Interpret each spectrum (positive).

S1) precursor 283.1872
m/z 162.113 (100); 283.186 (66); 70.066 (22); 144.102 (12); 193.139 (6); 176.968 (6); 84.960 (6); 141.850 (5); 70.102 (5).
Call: Likely Bis-tris propane, OCC(CO)(CO)NCCCNC(CO)(CO)CO (C11H26N2O6, [M+H]+). Likely class: Organonitrogen compounds. Confidence 0.72. Observed at 112 s.
Annotated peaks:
  283.186 precursor
  162.113 C7H16NO3+
  144.102 C7H14NO2+
  70.066 C4H8N+
Candidates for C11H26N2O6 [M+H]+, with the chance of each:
  Bis-tris propane, OCC(CO)(CO)NCCCNC(CO)(CO)CO, p=72%
  not listed, p=28%

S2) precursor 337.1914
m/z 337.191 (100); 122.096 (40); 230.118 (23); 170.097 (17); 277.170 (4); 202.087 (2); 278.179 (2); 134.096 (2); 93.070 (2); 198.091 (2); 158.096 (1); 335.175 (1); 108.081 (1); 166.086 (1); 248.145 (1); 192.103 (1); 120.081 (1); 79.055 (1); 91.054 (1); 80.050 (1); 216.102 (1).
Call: Tentative composition C21H25N2O2+. Confidence 0.51. Observed at 112 s.
Annotated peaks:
  337.191 precursor
  277.170 C19H21N2+ (loss of C2H4O2)
  230.118 C14H16NO2+
  202.087 C12H12NO2+
  170.097 C12H12N+
  134.096 C9H12N+
  122.096 C8H12N+
  93.070 C7H9+

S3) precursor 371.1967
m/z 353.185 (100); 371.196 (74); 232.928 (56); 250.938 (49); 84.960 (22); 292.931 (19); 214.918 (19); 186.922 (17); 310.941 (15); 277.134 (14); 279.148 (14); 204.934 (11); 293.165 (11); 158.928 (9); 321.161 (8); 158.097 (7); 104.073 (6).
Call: Tentative composition C21H27N2O4+. Observed at 114 s.

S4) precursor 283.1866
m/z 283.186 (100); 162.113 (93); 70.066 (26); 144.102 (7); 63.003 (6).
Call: Likely Bis-tris propane, OCC(CO)(CO)NCCCNC(CO)(CO)CO (C11H26N2O6, [M+H]+). Likely class: Organonitrogen compounds. Confidence 0.73. Observed at 114 s.
Annotated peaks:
  283.186 precursor
  162.113 C7H16NO3+
  144.102 C7H14NO2+
  70.066 C4H8N+
Candidates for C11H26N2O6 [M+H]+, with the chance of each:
  Bis-tris propane, OCC(CO)(CO)NCCCNC(CO)(CO)CO, p=73%
  not listed, p=27%

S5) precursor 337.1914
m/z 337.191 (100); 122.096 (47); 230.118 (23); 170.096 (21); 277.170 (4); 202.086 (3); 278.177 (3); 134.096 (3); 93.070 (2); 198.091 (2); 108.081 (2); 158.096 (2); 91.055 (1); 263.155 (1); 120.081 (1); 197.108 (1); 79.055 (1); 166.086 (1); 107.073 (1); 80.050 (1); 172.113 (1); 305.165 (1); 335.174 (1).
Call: Tentative composition C21H25N2O2+. Confidence 0.51. Observed at 115 s.
Annotated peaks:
  337.191 precursor
  277.170 C19H21N2+ (loss of C2H4O2)
  230.118 C14H16NO2+
  202.086 C12H12NO2+
  198.091 C13H12NO+
  170.096 C12H12N+
  134.096 C9H12N+
  122.096 C8H12N+
  93.070 C7H9+

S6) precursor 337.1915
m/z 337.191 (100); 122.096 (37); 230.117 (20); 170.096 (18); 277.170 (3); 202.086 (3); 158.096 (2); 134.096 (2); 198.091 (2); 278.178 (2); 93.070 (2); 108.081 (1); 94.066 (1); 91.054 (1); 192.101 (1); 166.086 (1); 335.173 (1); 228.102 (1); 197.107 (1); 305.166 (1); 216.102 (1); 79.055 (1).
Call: Tentative composition C21H25N2O2+. Confidence 0.51. Observed at 117 s.
Annotated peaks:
  337.191 precursor
  277.170 C19H21N2+ (loss of C2H4O2)
  230.117 C14H16NO2+
  202.086 C12H12NO2+
  198.091 C13H12NO+
  170.096 C12H12N+
  158.096 C11H12N+
  134.096 C9H12N+
  122.096 C8H12N+
  93.070 C7H9+

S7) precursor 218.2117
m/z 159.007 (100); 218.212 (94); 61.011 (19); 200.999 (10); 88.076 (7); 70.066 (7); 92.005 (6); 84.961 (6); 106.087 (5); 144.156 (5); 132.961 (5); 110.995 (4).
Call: Composition C12H28NO2+; not identified further. Much of the strong signal is not assigned to this ion. Observed at 119 s.

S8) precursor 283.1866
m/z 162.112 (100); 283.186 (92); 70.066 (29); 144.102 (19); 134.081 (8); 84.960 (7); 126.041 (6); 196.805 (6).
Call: Likely Bis-tris propane, OCC(CO)(CO)NCCCNC(CO)(CO)CO (C11H26N2O6, [M+H]+). Confidence 0.72. Observed at 119 s.
Annotated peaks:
  283.186 precursor
  162.112 C7H16NO3+
  144.102 C7H14NO2+
  134.081 C5H12NO3+
  70.066 C4H8N+
Candidates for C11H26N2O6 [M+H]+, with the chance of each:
  Bis-tris propane, OCC(CO)(CO)NCCCNC(CO)(CO)CO, p=72%
  not listed, p=28%

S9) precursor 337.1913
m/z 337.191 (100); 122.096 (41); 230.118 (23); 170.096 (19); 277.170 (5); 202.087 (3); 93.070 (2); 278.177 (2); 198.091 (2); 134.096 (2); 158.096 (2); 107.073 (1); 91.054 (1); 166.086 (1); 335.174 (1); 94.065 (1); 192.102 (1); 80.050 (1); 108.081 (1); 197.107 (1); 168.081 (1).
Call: Tentative composition C21H25N2O2+. Confidence 0.51. Observed at 120 s.
Annotated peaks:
  337.191 precursor
  277.170 C19H21N2+ (loss of C2H4O2)
  230.118 C14H16NO2+
  202.087 C12H12NO2+
  198.091 C13H12NO+
  170.096 C12H12N+
  134.096 C9H12N+
  122.096 C8H12N+
  93.070 C7H9+

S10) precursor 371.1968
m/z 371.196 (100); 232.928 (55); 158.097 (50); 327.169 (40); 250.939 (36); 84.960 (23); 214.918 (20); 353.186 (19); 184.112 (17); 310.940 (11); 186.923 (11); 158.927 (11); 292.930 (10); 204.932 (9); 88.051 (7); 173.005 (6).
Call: Ion C21H27N2O4+, likely [M+H]+ of C21H26N2O4; structure open. Observed at 122 s.

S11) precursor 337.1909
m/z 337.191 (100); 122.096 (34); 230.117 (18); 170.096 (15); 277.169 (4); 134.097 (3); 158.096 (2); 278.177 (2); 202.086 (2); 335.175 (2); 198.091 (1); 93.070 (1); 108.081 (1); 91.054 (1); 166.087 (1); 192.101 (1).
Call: Tentative composition C21H25N2O2+. Confidence 0.51. Observed at 122 s.
Annotated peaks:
  337.191 precursor
  277.169 C19H21N2+ (loss of C2H4O2)
  230.117 C14H16NO2+
  202.086 C12H12NO2+
  170.096 C12H12N+
  158.096 C11H12N+
  134.097 C9H12N+
  122.096 C8H12N+

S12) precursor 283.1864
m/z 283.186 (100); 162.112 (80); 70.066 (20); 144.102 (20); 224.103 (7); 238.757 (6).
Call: Likely Bis-tris propane, OCC(CO)(CO)NCCCNC(CO)(CO)CO (C11H26N2O6, [M+H]+). Confidence 0.72. Observed at 124 s.
Annotated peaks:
  283.186 precursor
  162.112 C7H16NO3+
  144.102 C7H14NO2+
  70.066 C4H8N+
Candidates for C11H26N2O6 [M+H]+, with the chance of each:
  Bis-tris propane, OCC(CO)(CO)NCCCNC(CO)(CO)CO, p=72%
  not listed, p=28%

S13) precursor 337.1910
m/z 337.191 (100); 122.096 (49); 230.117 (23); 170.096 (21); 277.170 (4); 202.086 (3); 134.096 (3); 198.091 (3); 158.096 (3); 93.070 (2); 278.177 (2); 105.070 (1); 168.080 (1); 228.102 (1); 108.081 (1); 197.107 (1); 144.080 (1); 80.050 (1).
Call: Tentative composition C21H25N2O2+. Confidence 0.51. Observed at 125 s.
Annotated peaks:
  337.191 precursor
  277.170 C19H21N2+ (loss of C2H4O2)
  230.117 C14H16NO2+
  202.086 C12H12NO2+
  198.091 C13H12NO+
  170.096 C12H12N+
  158.096 C11H12N+
  134.096 C9H12N+
  122.096 C8H12N+
  93.070 C7H9+

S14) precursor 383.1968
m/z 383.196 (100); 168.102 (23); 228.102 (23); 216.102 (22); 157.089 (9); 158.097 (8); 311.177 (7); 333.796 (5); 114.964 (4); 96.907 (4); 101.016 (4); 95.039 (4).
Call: Ion C22H27N2O4+, likely [M+H]+ of C22H26N2O4; structure open. Confidence 0.74. Observed at 126 s.
Annotated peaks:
  383.196 precursor
  311.177 C19H23N2O2+ (loss of C3H4O2)
  228.102 C14H14NO2+
  216.102 C13H14NO2+
  168.102 C9H14NO2+
  158.097 C11H12N+
  157.089 C11H11N+•
Candidates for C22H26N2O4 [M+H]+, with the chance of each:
  2-[5-(4-amino-2-propoxyphenoxy)pentyl]isoindole-1,3-dione, CCCOc1cc(N)ccc1OCCCCCN1C(=O)c2ccccc2C1=O, p=16%
  not listed, p=84%

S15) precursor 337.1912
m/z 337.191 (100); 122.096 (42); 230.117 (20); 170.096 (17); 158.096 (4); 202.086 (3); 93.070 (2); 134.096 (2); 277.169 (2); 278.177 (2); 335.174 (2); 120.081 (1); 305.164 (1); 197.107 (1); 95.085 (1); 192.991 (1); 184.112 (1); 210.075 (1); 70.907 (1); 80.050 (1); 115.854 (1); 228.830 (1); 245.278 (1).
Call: Tentative composition C21H25N2O2+. Confidence 0.51. Observed at 127 s.
Annotated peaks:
  337.191 precursor
  277.169 C19H21N2+ (loss of C2H4O2)
  230.117 C14H16NO2+
  202.086 C12H12NO2+
  170.096 C12H12N+
  158.096 C11H12N+
  134.096 C9H12N+
  122.096 C8H12N+
  93.070 C7H9+

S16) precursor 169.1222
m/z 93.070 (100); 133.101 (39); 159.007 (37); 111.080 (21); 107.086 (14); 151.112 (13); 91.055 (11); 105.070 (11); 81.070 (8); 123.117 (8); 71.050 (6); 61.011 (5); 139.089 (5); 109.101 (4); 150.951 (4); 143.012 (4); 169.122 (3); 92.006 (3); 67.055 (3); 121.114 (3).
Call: Ion C10H17O2+, likely [M+H]+ of C10H16O2; structure open. Confidence 0.83. Observed at 128 s.
Annotated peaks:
  169.122 precursor
  151.112 C10H15O+ (loss of H2O)
  133.101 C10H13+ (loss of 2 H2O)
  123.117 C9H15+ (loss of CH2O2)
  111.080 C7H11O+ (loss of C3H6O)
  107.086 C8H11+ (loss of C2H6O2)
  105.070 C8H9+ (loss of C2H8O2)
  93.070 C7H9+ (loss of C3H8O2)
  91.055 C7H7+ (loss of C3H10O2)
  81.070 C6H9+ (loss of C4H8O2)
  71.050 C4H7O+ (loss of C6H10O)

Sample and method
Acquired on: LTQ Orbitrap
Preparation in this study: Pure compounds analysed by LC-MS/MS on an LTQ Orbitrap in positive ion mode.
Study design: A set of pure natural compounds isolated from various plant species by a company, run as standards for MS/MS spectral library building. No experimental comparison is designed.
Sample metadata: material: pure plant-isolated natural compound; method: LTQ Orbitrap, positive mode; run type: standard
Project: MSMS-Chooser-[PF078-Stds-01]
Repository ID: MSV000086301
